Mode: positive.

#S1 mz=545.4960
278.2606=91,290.2477=100 C19H32NO+,417.2500=47,418.1273=20,485.3831=3,487.3944=25
527.4431=6,528.4777=5
-> Tentative composition C33H66N2NaO2+. This ion alone may not settle the call. Confidence 0.87. RT 23.9 min.

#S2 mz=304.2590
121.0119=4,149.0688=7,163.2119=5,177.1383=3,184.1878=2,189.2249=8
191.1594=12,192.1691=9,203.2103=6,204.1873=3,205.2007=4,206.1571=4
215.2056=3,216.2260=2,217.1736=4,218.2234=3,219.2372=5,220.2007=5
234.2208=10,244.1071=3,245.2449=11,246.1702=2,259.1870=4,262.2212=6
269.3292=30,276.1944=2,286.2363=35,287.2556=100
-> Tentative composition C18H35NNaO+. This ion alone may not settle the call. RT 24.2 min.

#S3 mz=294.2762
95.0850=3 C7H11+,97.1006=2 C7H13+,109.1007=3 C8H13+,114.0909=2 C6H12NO+,121.1008=2 C9H13+,123.1163=2 C9H15+
128.1065=2 C7H14NO+,133.1008=1 C10H13+,135.1164=2 C10H15+,137.1320=1 C10H17+,142.1222=1 C8H16NO+,147.1165=2 C11H15+
149.1320=2 C11H17+,151.1478=1 C11H19+,156.1379=1 C9H18NO+,161.1321=2 C12H17+,163.1478=2 C12H19+,165.1632=1 C12H21+
175.1477=1,177.1632=1 C13H21+,179.1788=1 C13H23+,189.1633=1,193.1947=1 C14H25+,198.1849=1 C12H24NO+ (C7H12 lost)
259.2411=10 C19H31+ (H2O + NH3 lost),265.2518=4 C18H33O+ (CH3N lost),277.2517=14 C19H33O+ (NH3 lost),294.2780=100 C19H36NO+ precursor
-> Probably FA 19:2 amide, C19H35NO, as [M+H]+. Confidence 0.76. RT 24.1 min.

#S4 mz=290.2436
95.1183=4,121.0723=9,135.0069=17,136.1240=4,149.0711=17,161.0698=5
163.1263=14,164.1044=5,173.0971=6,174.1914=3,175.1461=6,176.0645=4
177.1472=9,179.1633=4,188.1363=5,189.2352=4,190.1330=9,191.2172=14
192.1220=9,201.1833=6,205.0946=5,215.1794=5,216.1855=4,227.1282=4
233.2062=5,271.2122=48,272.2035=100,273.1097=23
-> Tentative composition C17H33NNaO+. This ion alone may not settle the call. Much of the strong signal is not assigned to this ion. RT 24.3 min.

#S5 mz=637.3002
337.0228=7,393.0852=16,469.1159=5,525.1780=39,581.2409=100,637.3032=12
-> Neutral losses: C4H8 to 581.2409. Tentative formulas, best first: C27H50NaO15+ 0.74. The first would be C27H50O15 as [M+Na]+. Assuming C27H50NaO15+: assigned ions: 581.2409 C23H42NaO15+, 525.1780 C19H34NaO15+, 469.1159 C15H26NaO15+, 393.0852 C11H21O15+, 337.0228 C7H13O15+. RT 23.9 min.

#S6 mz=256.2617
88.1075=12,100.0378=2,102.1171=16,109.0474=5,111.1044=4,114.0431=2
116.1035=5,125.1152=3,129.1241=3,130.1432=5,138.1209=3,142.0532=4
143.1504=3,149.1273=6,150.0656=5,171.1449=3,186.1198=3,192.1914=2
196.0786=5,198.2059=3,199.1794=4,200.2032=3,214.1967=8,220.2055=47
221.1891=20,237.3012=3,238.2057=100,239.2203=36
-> Tentative composition C16H34NO+. This scan alone may not settle the call. Much of the strong signal is not assigned to this ion. RT 24.7 min.

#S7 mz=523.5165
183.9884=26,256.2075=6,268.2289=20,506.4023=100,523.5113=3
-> The ion is C33H67N2O2+. This scan alone may not settle the call. Much of the strong signal is not assigned to this ion. RT 23.6 min.

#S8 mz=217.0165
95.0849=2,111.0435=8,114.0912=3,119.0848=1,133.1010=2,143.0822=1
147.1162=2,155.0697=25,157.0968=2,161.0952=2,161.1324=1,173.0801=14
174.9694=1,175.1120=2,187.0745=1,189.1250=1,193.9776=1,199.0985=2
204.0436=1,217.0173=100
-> Fragments with one fitting formula: 111.0435 C6H7O2+. RT 23.8 min.

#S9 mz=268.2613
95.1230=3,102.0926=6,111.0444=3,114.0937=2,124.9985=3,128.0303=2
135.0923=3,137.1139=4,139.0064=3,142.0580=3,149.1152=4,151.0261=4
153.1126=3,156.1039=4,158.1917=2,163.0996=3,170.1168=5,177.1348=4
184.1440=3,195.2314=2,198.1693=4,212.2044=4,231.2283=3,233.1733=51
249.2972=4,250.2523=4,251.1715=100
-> Tentative composition C17H34NO+. This scan alone may not settle the call. Much of the strong signal is not assigned to this ion. RT 24.0 min.

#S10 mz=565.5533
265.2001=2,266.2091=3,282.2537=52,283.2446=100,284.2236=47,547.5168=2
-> Tentative composition C36H71N2O2+. The selected precursor is its M+2 isotope peak. RT 24.5 min.

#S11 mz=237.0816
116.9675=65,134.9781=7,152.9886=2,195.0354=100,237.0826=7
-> Likely calcium adduct ion: CaC8H21O3S+. Confidence 0.93. RT 23.7 min.

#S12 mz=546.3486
104.1065=42 C5H14NO+,146.9815=3,487.2780=100 C23H45NaO7P+ (C3H9N lost),546.3507=21 C26H54NNaO7P+ precursor
-> Probably LPC 18:0, C26H54NO7P, as [M+Na]+. Confidence 0.70. RT 23.8 min.

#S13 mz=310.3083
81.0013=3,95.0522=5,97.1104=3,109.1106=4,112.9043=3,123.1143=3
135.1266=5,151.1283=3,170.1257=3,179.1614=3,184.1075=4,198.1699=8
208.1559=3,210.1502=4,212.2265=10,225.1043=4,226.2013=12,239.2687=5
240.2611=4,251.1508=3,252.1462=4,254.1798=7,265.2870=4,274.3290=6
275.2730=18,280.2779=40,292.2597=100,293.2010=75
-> Tentative composition C20H40NO+. Much of the strong signal is not assigned to this ion. RT 24.4 min.

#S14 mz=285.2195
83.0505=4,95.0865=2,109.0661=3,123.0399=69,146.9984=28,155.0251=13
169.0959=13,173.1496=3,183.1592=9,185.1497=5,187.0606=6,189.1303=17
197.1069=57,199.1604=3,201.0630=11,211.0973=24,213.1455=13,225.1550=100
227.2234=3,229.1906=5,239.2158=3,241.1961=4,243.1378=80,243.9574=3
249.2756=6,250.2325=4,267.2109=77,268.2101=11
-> Tentative composition C20H29O+. This scan alone may not settle the call. Much of the strong signal is not assigned to this ion. RT 24.0 min.

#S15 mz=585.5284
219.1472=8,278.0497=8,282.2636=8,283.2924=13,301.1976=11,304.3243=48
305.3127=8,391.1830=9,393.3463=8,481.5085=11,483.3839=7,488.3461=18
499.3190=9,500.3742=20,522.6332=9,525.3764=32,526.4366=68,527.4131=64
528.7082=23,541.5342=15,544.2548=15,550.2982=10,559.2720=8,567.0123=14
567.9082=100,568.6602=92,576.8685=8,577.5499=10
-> The ion is C36H70N2NaO2+. This ion alone may not settle the call. Much of the strong signal is not assigned to this ion. RT 24.4 min.

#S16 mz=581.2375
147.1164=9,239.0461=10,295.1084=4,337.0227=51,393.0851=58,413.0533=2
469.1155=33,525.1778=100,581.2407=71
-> Neutral losses: C4H8 to 525.1778. Fragments with one fitting formula: 147.1164 C11H15+. Tentative formulas, best first: C23H42NaO15+ 0.44. RT 23.7 min.

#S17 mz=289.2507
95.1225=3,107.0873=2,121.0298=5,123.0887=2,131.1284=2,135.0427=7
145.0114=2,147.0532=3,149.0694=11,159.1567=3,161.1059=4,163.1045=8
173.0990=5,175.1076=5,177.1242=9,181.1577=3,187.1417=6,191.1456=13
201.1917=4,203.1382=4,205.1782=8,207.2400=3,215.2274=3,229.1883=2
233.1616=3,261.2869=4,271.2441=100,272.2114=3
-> Tentative composition C20H33O+. RT 24.3 min.

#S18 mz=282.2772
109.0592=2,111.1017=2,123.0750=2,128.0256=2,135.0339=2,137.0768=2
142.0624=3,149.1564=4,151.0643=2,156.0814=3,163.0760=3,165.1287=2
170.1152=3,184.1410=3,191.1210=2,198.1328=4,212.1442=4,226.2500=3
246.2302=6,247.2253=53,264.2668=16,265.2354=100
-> The ion is C18H36NO+. This scan alone may not settle the call. Much of the strong signal is not assigned to this ion. RT 23.7 min.

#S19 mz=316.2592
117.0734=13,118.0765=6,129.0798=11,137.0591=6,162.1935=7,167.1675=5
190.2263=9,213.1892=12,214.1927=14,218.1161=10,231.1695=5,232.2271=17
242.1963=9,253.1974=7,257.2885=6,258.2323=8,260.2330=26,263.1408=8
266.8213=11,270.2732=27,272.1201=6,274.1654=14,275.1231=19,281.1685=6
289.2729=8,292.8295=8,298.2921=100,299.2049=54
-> The ion is C19H35NNaO+. This ion alone may not settle the call. RT 24.1 min.

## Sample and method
Organism or sample type: Homo sapiens
Acquired on: LTQ Orbitrap Velos
Preparation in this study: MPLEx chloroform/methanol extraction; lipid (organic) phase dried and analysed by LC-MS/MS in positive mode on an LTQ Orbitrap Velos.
Run details: method: lipidomics, positive mode; material: Calu-3 2B4 cells; time: 7 hours; treatment: MERS-CoV expressing RFP infection
Data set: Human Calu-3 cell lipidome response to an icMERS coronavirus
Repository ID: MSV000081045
